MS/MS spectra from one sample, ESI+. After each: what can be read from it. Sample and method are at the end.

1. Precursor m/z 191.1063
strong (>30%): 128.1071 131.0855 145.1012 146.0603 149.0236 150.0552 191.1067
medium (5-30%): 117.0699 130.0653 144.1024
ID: Tentative composition C12H15O2+. This scan alone may not settle the call. Some main peaks are unassigned, so the spectrum may be mixed. Retention 5.4 min.

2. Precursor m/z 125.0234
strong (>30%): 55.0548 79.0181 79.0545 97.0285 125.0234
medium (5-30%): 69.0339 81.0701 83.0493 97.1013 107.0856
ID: C6H5O3+; most likely C6H4O3 as [M+H]+. No structure assigned. Estimated probability 0.74. Retention 2.5 min.
Chance of each structure for C6H4O3 [M+H]+: 2,5-Furandicarboxaldehyde, O=Cc1ccc(C=O)o1, p=0.06; 6-oxopyran-3-carbaldehyde, O=Cc1ccc(=O)oc1, p=0.04; 2-(5-oxofuran-2-ylidene)acetaldehyde, O=CC=C1C=CC(=O)O1, p=0.04; 7,8-dioxabicyclo[4.2.0]octa-1,3,5-trien-2-ol, Oc1cccc2ooc12, p=0.03; none of these, p=0.83
Assigned peaks: 69.0339 = C4H5O+; 79.0181 = C5H3O+; 97.0285 = C5H5O2+; 125.0234 = C6H5O3+ precursor

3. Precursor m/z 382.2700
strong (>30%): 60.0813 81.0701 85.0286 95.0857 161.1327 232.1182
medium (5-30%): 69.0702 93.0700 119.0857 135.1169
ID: Low-mass fragments fit 161.1327 C12H17+, 135.1169 C10H15+, 119.0857 C9H11+, 95.0857 C7H11+, 93.0700 C7H9+, 85.0286 C4H5O2+, 81.0701 C6H9+, 69.0702 C5H9+, 60.0813 C3H10N+. Often a marker: 85.0286 (the acylcarnitine marker); isomers are possible. Retention 4.1 min.

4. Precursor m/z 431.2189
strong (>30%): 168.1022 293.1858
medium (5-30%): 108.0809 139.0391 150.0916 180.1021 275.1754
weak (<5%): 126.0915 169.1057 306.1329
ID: Low-mass fragments fit 150.0916 C9H12NO+, 139.0391 C7H7O3+, 108.0809 C7H10N+. Candidate ion formulas, none certain: C23H31N2O6+ (94% of fragment height). Retention 3.4 min.

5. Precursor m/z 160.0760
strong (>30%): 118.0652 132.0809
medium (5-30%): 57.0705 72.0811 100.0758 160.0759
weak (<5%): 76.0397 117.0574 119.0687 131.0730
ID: [M+H]+ of C10H9NO, probably Indole-3-acetaldehyde, O=CCc1c[nH]c2ccccc12. Likely class: Indoles and derivatives. Estimated probability 0.75. Retention 2.5 min.
Chance of each structure for C10H9NO [M+H]+: Indole-3-acetaldehyde, O=CCc1c[nH]c2ccccc12, p=0.75; none of these, p=0.25
Assigned peaks: 118.0652 = C8H8N+; 132.0809 = C9H10N+; 160.0759 = C10H10NO+ precursor

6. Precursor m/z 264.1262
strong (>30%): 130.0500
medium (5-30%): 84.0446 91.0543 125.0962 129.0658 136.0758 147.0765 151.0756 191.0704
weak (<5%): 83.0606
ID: C11H22NO4S+; most likely C11H21NO4S as [M+H]+. No structure assigned. Likely class: Carboxylic acids and derivatives. This scan alone may not settle the call. Estimated probability 0.92. Retention 2.6 min.
Chance of each structure for C11H21NO4S [M+H]+: CCCCCC(CC(=O)O)SCC(N)C(=O)O (in silico), p=0.12; 8-(2-amino-2-carboxyethyl)sulfanyloctanoic acid, NC(CSCCCCCCCC(=O)O)C(=O)O, p=0.09; none of these, p=0.79
Assigned peaks: 84.0446 = C4H6NO+; 91.0543 = C7H7+; 125.0962 = C8H13O+; 130.0500 = C5H8NO3+; 136.0758 = C8H10NO+; 151.0756 = C9H11O2+

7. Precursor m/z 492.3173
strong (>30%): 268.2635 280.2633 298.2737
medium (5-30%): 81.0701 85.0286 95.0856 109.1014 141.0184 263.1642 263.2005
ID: Tentative composition C24H46NO9+. Estimated probability 0.80. Retention 3.4 min.
Assigned peaks: 81.0701 = C6H9+; 85.0286 = C4H5O2+; 95.0856 = C7H11+; 109.1014 = C8H13+; 141.0184 = C6H5O4+; 263.1642 = C16H23O3+; 263.2005 = C17H27O2+; 268.2635 = C17H34NO+; 280.2633 = C18H34NO+; 298.2737 = C18H36NO2+

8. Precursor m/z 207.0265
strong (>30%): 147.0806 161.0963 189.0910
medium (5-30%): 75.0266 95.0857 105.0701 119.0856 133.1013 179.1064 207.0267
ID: Composition C8H8NaO5+; not identified further. Another ion of the same compound would help confirm this. Some main peaks are unassigned, so the spectrum may be mixed. Retention 2.0 min.

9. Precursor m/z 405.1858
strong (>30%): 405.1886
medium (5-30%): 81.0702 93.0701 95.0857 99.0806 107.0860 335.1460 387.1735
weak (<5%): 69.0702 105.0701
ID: Low-mass fragments fit 107.0860 C8H11+, 105.0701 C8H9+, 99.0806 C6H11O+, 95.0857 C7H11+, 93.0701 C7H9+, 81.0702 C6H9+, 69.0702 C5H9+. Candidate ion formulas, none certain: C21H27ClFN4O+ (87% of fragment height). Retention 4.4 min.

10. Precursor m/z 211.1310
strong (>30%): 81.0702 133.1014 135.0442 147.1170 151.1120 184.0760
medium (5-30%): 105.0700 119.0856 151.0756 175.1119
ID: Not annotated. Retention 5.4 min.

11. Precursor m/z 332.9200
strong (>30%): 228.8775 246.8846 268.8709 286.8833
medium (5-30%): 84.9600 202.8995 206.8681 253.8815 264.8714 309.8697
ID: Likely inorganic or metal-containing ion. Estimated probability 0.80. Retention 7.7 min.

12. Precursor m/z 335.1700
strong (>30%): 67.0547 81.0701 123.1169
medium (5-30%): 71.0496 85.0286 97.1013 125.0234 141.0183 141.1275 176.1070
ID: C15H27O8+; most likely C15H26O8 as [M+H]+. No structure assigned. Estimated probability 0.76. Retention 2.4 min.
Assigned peaks: 67.0547 = C5H7+; 71.0496 = C4H7O+; 81.0701 = C6H9+; 85.0286 = C4H5O2+; 97.1013 = C7H13+; 123.1169 = C9H15+; 125.0234 = C6H5O3+; 141.0183 = C6H5O4+; 141.1275 = C9H17O+

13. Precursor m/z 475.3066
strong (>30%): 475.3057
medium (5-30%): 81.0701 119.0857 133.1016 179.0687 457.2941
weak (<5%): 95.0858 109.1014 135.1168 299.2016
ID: Tentative composition C28H43O6+. Estimated probability 0.81. Retention 5.0 min.
Assigned peaks: 81.0701 = C6H9+; 95.0858 = C7H11+; 109.1014 = C8H13+; 119.0857 = C9H11+; 133.1016 = C10H13+; 135.1168 = C10H15+; 299.2016 = C20H27O2+; 457.2941 = C28H41O5+; 475.3057 = C28H43O6+ precursor

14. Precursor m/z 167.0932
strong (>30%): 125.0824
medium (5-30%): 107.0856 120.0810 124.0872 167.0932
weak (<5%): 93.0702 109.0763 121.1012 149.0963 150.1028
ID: Tentative composition C7H11N4O+. Estimated probability 0.82. Retention 7.5 min.
Chance of each structure for C7H10N4O [M+H]+: CC(=O)Nc1nc(C)nc(C)n1 (in silico), p=0.13; CC(=O)Nc1ncc(C)c(N)n1 (in silico), p=0.03; none of these, p=0.84
Assigned peaks: 124.0872 = C6H10N3+; 125.0824 = C5H9N4+; 167.0932 = C7H11N4O+ precursor

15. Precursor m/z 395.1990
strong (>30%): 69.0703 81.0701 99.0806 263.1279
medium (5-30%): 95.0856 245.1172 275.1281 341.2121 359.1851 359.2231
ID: C23H27N2O4+; most likely C23H26N2O4 as [M+H]+. No structure assigned. This scan alone may not settle the call. Estimated probability 0.83. Retention 4.1 min.
Assigned peaks: 69.0703 = C5H9+; 81.0701 = C6H9+; 95.0856 = C7H11+; 99.0806 = C6H11O+; 245.1172 = C15H17O3+; 263.1279 = C15H19O4+; 275.1281 = C16H19O4+

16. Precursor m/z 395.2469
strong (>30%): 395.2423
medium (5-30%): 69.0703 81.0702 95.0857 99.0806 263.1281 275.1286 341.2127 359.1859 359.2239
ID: Low-mass fragments fit 99.0806 C6H11O+, 95.0857 C7H11+, 81.0702 C6H9+, 69.0703 C5H9+. Retention 4.1 min.

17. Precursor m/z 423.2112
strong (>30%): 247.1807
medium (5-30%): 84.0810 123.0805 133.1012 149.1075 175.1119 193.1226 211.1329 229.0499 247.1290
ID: Precursor loses C6H8O6 to 247.1807. Low-mass fragments fit 149.1075 C9H13N2+, 133.1012 C10H13+, 84.0810 C5H10N+. Retention 2.3 min.

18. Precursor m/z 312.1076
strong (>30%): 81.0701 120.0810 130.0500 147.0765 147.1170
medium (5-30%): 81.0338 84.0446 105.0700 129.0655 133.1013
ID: Tentative composition C14H18NO7+. Estimated probability 0.54. Retention 2.5 min.
Assigned peaks: 81.0338 = C5H5O+; 81.0701 = C6H9+; 84.0446 = C4H6NO+; 105.0700 = C8H9+; 120.0810 = C8H10N+; 130.0500 = C5H8NO3+; 133.1013 = C10H13+; 147.1170 = C11H15+

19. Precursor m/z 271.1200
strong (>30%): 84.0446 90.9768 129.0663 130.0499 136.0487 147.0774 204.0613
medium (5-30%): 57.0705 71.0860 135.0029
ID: Low-mass fragments fit 129.0663 C5H9N2O2+, 84.0446 C4H6NO+, 71.0860 C5H11+, 57.0705 C4H9+. Often a marker: 84.0446 (glutamate or glutamine fragment); isomers are possible. Retention 6.6 min.

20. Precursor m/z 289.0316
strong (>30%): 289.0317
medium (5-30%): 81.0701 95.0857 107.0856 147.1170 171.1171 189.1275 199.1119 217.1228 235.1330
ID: Tentative composition C12H10NaO7+. Another ion of the same compound would help confirm this. Retention 2.4 min.

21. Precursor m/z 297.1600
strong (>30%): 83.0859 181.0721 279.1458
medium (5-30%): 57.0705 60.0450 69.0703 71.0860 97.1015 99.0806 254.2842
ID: C18H21N2O2+; most likely C18H20N2O2 as [M+H]+. No structure assigned. Estimated probability 0.73. Retention 7.6 min.
Assigned peaks: 57.0705 = C4H9+; 60.0450 = C2H6NO+; 69.0703 = C5H9+; 71.0860 = C5H11+; 83.0859 = C6H11+; 97.1015 = C7H13+; 99.0806 = C6H11O+

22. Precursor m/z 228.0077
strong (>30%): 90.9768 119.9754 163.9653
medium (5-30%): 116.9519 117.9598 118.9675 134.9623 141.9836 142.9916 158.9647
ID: Likely inorganic or metal-containing ion. Estimated probability 0.80. Retention 7.3 min.

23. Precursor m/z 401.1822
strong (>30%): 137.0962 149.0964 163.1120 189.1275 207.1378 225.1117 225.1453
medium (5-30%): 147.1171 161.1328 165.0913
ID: Low-mass fragments fit 163.1120 C11H15O+, 161.1328 C12H17+, 149.0964 C10H13O+, 147.1171 C11H15+. Candidate ion formulas, none certain: C20H25N4O5+ (100% of fragment height). Retention 2.3 min.

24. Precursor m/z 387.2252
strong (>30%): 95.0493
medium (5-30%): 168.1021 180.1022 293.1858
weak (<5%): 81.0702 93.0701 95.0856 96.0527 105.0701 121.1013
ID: C22H31N2O4+; most likely C22H30N2O4 as [M+H]+. No structure assigned. Estimated probability 0.87. Retention 4.2 min.
Assigned peaks: 95.0493 = C6H7O+; 105.0701 = C8H9+; 168.1021 = C9H14NO2+; 180.1022 = C10H14NO2+; 293.1858 = C16H25N2O3+

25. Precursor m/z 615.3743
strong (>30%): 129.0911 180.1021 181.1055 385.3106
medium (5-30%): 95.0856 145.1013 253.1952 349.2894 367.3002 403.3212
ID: C32H55O11+; most likely C32H54O11 as [M+H]+. No structure assigned. Retention 3.8 min.

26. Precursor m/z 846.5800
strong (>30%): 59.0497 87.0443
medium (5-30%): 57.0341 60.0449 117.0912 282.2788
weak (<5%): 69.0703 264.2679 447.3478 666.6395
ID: Low-mass fragments fit 117.0912 C6H13O2+, 87.0443 C4H7O2+, 60.0449 C2H6NO+, 59.0497 C3H7O+, 57.0341 C3H5O+. Retention 6.8 min.

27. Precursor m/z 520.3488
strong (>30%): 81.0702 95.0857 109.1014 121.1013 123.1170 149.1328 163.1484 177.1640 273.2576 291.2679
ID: Candidate ion formulas, none certain: C26H50NO9+ (100% of fragment height). Assuming C26H50NO9+: peaks explained: 291.2679 C20H35O+, 273.2576 C20H33+, 177.1640 C13H21+, 163.1484 C12H19+, 149.1328 C11H17+, 123.1170 C9H15+, 121.1013 C9H13+, 109.1014 C8H13+, 95.0857 C7H11+, 81.0702 C6H9+. Retention 4.0 min.

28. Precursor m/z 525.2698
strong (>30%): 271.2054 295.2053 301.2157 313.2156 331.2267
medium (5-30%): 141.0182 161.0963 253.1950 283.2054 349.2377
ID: C27H41O10+; most likely C27H40O10 as [M+H]+. No structure assigned. Likely class: Steroids and steroid derivatives. Estimated probability 0.76. Retention 3.0 min.
Chance of each structure for C27H40O10 [M+H]+: CC12CC(=O)C3C(CCC4CC(O)CCC43C)C1CCC2C(=O)COC1OC(C(=O)O)C(O)C(O)C1O, p=0.08; CC12CC(=O)C3C(CCC4CC(OC5OC(C(=O)O)C(O)C(O)C5O)CCC43C)C1CCC2C(=O)CO, p=0.07; CC12CCC(=O)CC1CCC1C2CCC2(C)C1CCC2(O)C(=O)COC1OC(C(=O)O)C(O)C(O)C1O (in silico), p=0.03; none of these, p=0.82
Assigned peaks: 141.0182 = C6H5O4+; 161.0963 = C11H13O+; 253.1950 = C19H25+; 271.2054 = C19H27O+; 283.2054 = C20H27O+; 295.2053 = C21H27O+; 301.2157 = C20H29O2+; 313.2156 = C21H29O2+; 331.2267 = C21H31O3+; 349.2377 = C21H33O4+

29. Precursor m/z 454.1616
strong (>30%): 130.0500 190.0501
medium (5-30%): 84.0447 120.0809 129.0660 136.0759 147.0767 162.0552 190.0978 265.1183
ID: Tentative composition C18H29N3NaO7S+. Another ion of the same compound would help confirm this. Estimated probability 0.87. Retention 1.5 min.
Assigned peaks: 84.0447 = C4H6NO+; 120.0809 = C8H10N+; 129.0660 = C5H9N2O2+; 130.0500 = C5H8NO3+; 136.0759 = C8H10NO+; 147.0767 = C5H11N2O3+; 162.0552 = C9H8NO2+; 190.0978 = C10H12N3O+; 265.1183 = C13H17N2O4+

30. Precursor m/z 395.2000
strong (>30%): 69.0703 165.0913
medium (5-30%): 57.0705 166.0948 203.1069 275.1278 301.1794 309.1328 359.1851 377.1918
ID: Tentative composition C20H31N2O4S+. Estimated probability 0.53. Retention 3.7 min.
Assigned peaks: 57.0705 = C4H9+; 69.0703 = C5H9+; 165.0913 = C10H13O2+; 203.1069 = C13H15O2+; 275.1278 = C16H19O4+; 301.1794 = C19H25O3+; 377.1918 = C20H29N2O3S+

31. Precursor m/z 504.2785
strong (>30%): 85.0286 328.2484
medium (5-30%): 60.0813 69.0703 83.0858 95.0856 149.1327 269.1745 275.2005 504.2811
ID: Tentative composition C24H42NO10+. This scan alone may not settle the call. Estimated probability 0.76. Retention 3.6 min.
Assigned peaks: 60.0813 = C3H10N+; 69.0703 = C5H9+; 83.0858 = C6H11+; 85.0286 = C4H5O2+; 95.0856 = C7H11+; 149.1327 = C11H17+; 269.1745 = C15H25O4+; 275.2005 = C18H27O2+; 328.2484 = C18H34NO4+; 504.2811 = C24H42NO10+ precursor

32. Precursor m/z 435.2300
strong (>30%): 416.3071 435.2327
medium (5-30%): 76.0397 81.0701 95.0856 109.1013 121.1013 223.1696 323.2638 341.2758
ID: Tentative composition C26H36KO3+. Another ion of the same compound would help confirm this. Estimated probability 0.80. Retention 4.1 min.
Assigned peaks: 81.0701 = C6H9+; 95.0856 = C7H11+; 109.1013 = C8H13+; 121.1013 = C9H13+; 223.1696 = C14H23O2+; 435.2327 = C26H36KO3+ precursor

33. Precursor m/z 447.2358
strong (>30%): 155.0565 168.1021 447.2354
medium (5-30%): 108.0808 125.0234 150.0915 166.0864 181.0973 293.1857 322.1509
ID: Low-mass fragments fit 150.0915 C9H12NO+, 108.0808 C7H10N+. Retention 2.2 min.

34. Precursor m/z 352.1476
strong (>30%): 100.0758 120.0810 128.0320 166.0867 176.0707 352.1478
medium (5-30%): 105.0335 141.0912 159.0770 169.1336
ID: Tentative composition C14H23N3NaO6+. Estimated probability 0.60. Retention 1.4 min.
Assigned peaks: 100.0758 = C5H10NO+; 105.0335 = C7H5O+; 120.0810 = C8H10N+; 128.0320 = C3H7NNaO3+; 141.0912 = C8H13O2+; 159.0770 = C6H11N2O3+; 166.0867 = C9H12NO2+; 169.1336 = C9H17N2O+; 176.0707 = C10H10NO2+; 352.1478 = C14H23N3NaO6+ precursor

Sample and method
Organism or sample type: Homo sapiens
MS platform: Q Exactive
Preparation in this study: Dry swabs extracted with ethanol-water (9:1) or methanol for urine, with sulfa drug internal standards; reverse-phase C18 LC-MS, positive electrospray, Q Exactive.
Material: urine
Method: C18 positive ESI, Q Exactive
Extract: methanol
Clinical group: healthy
Data set: Amerindians UrbanizationGradient
MassIVE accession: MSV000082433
